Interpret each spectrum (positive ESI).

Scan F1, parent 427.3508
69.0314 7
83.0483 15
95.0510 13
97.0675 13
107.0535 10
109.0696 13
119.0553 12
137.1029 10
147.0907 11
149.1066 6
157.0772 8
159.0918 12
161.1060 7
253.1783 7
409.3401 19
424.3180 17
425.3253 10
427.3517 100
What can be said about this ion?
Precursor loses H2O to 409.3401. Fragments with one fitting formula: 159.0918 C10H11N2+. Possible markers: 159.0918 (tryptophan immonium). No formula scored well. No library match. It comes off at 411 s.

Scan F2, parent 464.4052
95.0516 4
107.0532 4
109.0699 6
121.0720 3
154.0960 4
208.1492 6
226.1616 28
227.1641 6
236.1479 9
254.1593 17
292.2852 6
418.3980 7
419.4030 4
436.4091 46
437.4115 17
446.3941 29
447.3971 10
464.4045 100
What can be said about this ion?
Precursor loses H2O to 446.3941, CO to 436.4091, CH2O2 to 418.3980. No formula scored well. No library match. It comes off at 432 s.

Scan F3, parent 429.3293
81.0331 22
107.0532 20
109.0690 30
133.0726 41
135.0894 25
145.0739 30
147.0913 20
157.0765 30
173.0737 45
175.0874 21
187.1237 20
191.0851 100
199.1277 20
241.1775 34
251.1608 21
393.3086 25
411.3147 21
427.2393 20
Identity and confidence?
Fragments with one fitting formula: 157.0765 C10H9N2+, 147.0913 C9H11N2+, 81.0331 C5H5O+. No formula scored well. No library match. It comes off at 364 s.

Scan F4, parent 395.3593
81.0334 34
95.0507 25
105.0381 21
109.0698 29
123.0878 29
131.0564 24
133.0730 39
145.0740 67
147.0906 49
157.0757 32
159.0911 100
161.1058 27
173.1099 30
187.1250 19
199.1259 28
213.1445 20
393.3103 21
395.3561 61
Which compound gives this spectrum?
Fragments with one fitting formula: 157.0757 C10H9N2+, 81.0334 C5H5O+. No formula scored well. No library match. It comes off at 413 s.

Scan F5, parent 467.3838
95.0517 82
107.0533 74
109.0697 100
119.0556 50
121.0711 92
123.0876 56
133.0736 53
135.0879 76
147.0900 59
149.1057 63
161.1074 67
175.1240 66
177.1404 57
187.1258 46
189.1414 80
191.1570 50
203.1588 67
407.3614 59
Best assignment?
Precursor loses C2H4O2 to 407.3614. Fragments with one fitting formula: 161.1074 C10H13N2+. No formula scored well. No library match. It comes off at 436 s.

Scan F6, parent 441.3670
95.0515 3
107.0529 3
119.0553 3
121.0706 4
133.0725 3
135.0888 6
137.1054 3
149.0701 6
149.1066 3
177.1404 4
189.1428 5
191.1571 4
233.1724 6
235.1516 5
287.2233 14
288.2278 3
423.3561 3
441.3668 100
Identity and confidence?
Precursor loses H2O to 423.3561. No formula scored well. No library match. It comes off at 394 s.

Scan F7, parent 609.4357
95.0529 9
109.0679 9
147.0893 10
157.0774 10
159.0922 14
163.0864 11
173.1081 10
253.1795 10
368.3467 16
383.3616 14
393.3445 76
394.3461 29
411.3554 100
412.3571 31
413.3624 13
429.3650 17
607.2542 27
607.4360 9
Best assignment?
Ion formula probably C35H61O8+. This ion alone may not settle the call. It comes off at 369 s.

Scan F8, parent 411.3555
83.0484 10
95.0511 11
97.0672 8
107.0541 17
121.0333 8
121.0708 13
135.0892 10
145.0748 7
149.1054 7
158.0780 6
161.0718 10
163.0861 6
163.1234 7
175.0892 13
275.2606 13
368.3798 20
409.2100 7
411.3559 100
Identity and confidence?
Fragments with one fitting formula: 163.1234 C10H15N2+, 163.0861 C9H11N2O+. No formula scored well. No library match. It comes off at 471 s.

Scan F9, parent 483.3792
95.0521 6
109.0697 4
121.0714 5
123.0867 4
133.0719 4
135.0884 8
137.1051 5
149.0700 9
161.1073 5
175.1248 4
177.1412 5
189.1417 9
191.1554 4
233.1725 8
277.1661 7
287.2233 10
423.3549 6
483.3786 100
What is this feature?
Fragments with one fitting formula: 161.1073 C10H13N2+. No formula scored well. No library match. It comes off at 423 s.

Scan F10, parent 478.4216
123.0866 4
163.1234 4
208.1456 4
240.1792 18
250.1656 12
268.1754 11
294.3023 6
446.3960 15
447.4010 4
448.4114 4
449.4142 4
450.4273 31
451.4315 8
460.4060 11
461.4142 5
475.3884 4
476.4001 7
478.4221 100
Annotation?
Fragments with one fitting formula: 163.1234 C10H15N2+. No formula scored well. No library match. It comes off at 472 s.

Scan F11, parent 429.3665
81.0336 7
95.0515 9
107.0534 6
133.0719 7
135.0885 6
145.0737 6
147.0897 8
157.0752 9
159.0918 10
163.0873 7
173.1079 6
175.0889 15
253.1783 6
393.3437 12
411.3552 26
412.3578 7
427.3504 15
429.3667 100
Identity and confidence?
Precursor loses H2O to 411.3552, 2 H2O to 393.3437. Fragments with one fitting formula: 159.0918 C10H11N2+, 81.0336 C5H5O+. Possible markers: 159.0918 (tryptophan immonium). No formula scored well. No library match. It comes off at 414 s.

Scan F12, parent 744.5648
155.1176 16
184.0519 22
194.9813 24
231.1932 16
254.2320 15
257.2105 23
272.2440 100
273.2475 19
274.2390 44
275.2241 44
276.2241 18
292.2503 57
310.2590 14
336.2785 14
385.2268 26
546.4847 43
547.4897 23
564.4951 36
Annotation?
Ion formula probably C41H78NO10+. It comes off at 385 s.

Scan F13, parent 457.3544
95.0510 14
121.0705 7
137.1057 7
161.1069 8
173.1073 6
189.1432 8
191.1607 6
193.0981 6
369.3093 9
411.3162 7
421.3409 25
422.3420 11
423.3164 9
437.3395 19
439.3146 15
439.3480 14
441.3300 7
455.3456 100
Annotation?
Fragments with one fitting formula: 173.1073 C11H13N2+, 161.1069 C10H13N2+. No formula scored well. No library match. It comes off at 364 s.

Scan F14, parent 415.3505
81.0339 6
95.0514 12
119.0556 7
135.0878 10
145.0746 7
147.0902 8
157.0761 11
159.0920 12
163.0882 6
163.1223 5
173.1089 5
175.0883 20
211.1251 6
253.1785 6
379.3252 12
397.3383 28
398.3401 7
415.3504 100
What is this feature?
Precursor loses H2O to 397.3383. Fragments with one fitting formula: 159.0920 C10H11N2+, 157.0761 C10H9N2+, 81.0339 C5H5O+. Possible markers: 159.0920 (tryptophan immonium). No formula scored well. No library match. It comes off at 406 s.

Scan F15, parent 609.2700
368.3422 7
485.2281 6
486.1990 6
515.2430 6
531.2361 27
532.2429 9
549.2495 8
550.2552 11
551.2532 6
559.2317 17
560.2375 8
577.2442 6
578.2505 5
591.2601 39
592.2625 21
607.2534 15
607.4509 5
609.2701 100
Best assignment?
Ion formula probably C34H41O10+. (p = 0.69). It comes off at 363 s.
Peak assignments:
  515.2430 C32H35O6+ loss of C2H6O4
  531.2361 C32H35O7+ loss of C2H6O3
  549.2495 C32H37O8+ loss of C2H4O2
  550.2552 C32H38O8+•
  559.2317 C33H35O8+ loss of CH6O2
  577.2442 C33H37O9+ loss of CH4O
  578.2505 C33H38O9+•
  591.2601 C34H39O9+ loss of H2O
  609.2701 precursor
Ranked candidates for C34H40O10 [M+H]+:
  Scortechinone R, C=C(C)C(O)Cc1c(O)c2c(c3c1OC(C)C3(C)C)OC13C(=CC4(OC)CC1C(C)(C)OC3(CC=C(C)C(=O)O)C4=O)C2=O (0.35)
  none of these (0.65)

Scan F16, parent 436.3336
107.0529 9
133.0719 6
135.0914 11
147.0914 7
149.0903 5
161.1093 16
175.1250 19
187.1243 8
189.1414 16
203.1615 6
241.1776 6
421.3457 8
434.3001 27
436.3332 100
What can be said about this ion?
Fragments with one fitting formula: 147.0914 C9H11N2+, 135.0914 C8H11N2+. No formula scored well. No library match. It comes off at 366 s.

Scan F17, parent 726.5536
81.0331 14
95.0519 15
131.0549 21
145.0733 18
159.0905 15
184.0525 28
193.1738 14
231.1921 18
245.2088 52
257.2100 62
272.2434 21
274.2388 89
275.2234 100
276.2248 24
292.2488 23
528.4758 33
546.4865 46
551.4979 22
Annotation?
Fragments with one fitting formula: 81.0331 C5H5O+. No formula scored well. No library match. It comes off at 385 s.

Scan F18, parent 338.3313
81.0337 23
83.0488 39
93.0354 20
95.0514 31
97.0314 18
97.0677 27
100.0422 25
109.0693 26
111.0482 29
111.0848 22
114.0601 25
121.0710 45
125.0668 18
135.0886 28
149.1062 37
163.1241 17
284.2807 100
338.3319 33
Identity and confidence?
Fragments with one fitting formula: 83.0488 C5H7O+, 81.0337 C5H5O+. No formula scored well. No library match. It comes off at 412 s.

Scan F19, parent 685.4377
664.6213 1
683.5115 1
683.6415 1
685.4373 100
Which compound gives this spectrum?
Composition C42H63NaO4P+; not identified further. This ion alone may not settle the call. It comes off at 495 s.

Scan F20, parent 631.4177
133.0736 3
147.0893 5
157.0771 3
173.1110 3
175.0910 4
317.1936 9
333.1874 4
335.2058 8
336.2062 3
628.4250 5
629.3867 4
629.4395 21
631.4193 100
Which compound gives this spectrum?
Ion formula probably C35H60NaO8+. This scan alone may not settle the call. It comes off at 372 s.

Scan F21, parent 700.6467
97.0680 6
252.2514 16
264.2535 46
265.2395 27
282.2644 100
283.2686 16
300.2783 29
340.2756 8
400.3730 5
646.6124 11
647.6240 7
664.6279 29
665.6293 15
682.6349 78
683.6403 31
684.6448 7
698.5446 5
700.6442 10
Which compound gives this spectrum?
Ion formula probably C42H86NO6+. This scan alone may not settle the call. It comes off at 441 s.

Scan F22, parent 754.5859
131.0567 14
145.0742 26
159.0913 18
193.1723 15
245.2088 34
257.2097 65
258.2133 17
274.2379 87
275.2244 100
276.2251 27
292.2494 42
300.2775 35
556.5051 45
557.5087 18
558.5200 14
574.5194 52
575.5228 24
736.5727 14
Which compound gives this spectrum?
Precursor loses H2O to 736.5727. Fragments with one fitting formula: 159.0913 C10H11N2+. Possible markers: 159.0913 (tryptophan immonium). No formula scored well. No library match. It comes off at 408 s.

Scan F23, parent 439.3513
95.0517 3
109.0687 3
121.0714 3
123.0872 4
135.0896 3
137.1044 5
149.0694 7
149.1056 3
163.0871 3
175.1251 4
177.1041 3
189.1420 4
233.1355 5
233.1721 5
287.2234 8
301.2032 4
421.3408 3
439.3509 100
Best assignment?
Precursor loses H2O to 421.3408. No formula scored well. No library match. It comes off at 401 s.

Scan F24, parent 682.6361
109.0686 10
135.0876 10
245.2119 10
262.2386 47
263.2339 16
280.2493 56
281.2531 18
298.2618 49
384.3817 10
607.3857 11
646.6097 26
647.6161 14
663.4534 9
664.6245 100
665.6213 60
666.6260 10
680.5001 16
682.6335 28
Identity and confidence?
Lipid Cer 42:1;O4 (C42H83NO5, [M+H]+); chains and positions are not fixed. It comes off at 467 s.

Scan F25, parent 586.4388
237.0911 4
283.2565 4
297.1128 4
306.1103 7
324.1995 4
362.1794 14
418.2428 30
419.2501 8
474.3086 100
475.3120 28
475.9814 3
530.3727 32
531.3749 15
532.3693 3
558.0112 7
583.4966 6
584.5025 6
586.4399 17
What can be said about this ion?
Ion formula probably C36H61NO3P+. This scan alone may not settle the call. It comes off at 478 s.

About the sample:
Species: Trachymyrmex septentrionalis and its fungal garden
MS platform: impact HD
Run details: extract: dichloromethane:methanol 2:1; material: fungus garden; latitude and longitude as deposited: 34.58 N, 78.45 W
Study: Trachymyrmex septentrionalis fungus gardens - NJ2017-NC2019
